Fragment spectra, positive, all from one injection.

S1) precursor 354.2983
354.303|777 C21H40NO3+ precursor
339.289|56
336.324|64
329.204|56
307.193|58
259.137|56
257.115|79
252.053|71
251.043|96
241.078|62
199.054|60
108.092|71
101.094|56 C6H13O+
97.099|69
97.066|56 C6H9O+
92.061|56
90.055|999 C3H8NO2+
89.905|66
Assignment: A weak lead: FA 18:1 amide of alanine, C21H39NO3, [M+H]+. (p = 0.55). Retention 434 s.

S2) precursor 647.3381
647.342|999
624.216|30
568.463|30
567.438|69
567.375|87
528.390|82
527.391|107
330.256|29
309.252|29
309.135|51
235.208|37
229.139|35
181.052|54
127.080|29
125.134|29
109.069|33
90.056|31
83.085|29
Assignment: Low-mass fragments fit 125.134 C9H17+, 90.056 C3H8NO2+, 83.085 C6H11+. Formula: undetermined. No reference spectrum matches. Retention 435 s.

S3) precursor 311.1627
311.165|999 C20H23O3+ precursor
255.132|44
255.102|52 C16H15O3+ (C4H8 lost)
237.097|49
203.108|47 C13H15O2+
193.156|41
191.182|44
177.053|90 C10H9O3+
175.162|44
163.113|54 C11H15O+
162.098|107
161.096|585 C11H13O+
161.055|43
160.976|49
147.043|41 C9H7O2+
136.047|44
135.043|172 C8H7O2+
123.115|69 C9H15+
Assignment: Tentatively Avobenzone, COc1ccc(C(=O)CC(=O)c2ccc(C(C)(C)C)cc2)cc1 (C20H22O3, [M+H]+). Likely class: Linear 1,3-diarylpropanoids. (p = 0.61). Retention 430 s.
Structure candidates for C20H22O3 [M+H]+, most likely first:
  Avobenzone, COc1ccc(C(=O)CC(=O)c2ccc(C(C)(C)C)cc2)cc1: 61%
  COc1ccc(C(O)=CC(=O)c2ccc(C(C)(C)C)cc2)cc1: 5%
  not listed: 34%

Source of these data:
Sample origin: Homo sapiens
Acquired on: maXis
Preparation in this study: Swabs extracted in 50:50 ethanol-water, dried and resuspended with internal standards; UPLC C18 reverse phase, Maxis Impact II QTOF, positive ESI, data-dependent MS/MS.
Time: Week 12
Clinical group: healthy
Material: skin swab, chest
Method: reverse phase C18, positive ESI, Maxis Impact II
Study: Lululemon clothes study
